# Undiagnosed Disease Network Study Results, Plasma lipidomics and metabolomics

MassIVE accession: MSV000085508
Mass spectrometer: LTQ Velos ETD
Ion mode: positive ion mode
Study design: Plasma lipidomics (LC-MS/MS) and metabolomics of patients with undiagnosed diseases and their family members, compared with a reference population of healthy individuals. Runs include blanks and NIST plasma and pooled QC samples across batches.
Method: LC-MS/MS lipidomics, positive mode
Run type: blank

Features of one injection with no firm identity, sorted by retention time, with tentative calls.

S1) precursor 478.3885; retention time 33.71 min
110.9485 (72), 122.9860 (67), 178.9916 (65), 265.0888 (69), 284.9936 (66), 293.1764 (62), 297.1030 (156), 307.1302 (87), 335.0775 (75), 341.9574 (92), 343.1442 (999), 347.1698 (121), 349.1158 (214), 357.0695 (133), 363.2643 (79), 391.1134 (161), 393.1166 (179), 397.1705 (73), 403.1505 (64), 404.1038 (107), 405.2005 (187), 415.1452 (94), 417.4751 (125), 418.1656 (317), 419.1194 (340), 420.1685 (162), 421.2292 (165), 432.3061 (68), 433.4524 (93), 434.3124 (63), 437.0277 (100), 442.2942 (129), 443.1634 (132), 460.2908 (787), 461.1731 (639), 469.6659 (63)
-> Tentative composition C29H52NO4+. This scan alone may not settle the call. Much of the strong signal is not assigned to this ion.

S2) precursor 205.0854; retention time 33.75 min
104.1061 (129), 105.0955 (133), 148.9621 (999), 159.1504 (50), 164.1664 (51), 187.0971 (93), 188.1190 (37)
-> Tentative composition C12H13O3+. This scan alone may not settle the call. Much of the strong signal is not assigned to this ion.

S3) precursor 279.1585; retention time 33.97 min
149.0232 (999, C8H5O3+), 279.1550 (50)
-> C16H23O4+; most likely C16H22O4 as [M+H]+. No structure assigned. Class: Benzene and substituted derivatives. Confidence 0.84.
Ranked candidates for C16H22O4 [M+H]+: Dibutyl phthalate, CCCCOC(=O)c1ccccc1C(=O)OCCCC: 0.26 | Octyl hydrogen phthalate, CCCCCCCCOC(=O)c1ccccc1C(=O)O: 0.06 | Diisobutyl phthalate, CC(C)COC(=O)c1ccccc1C(=O)OCC(C)C: 0.06 | something else: 0.62
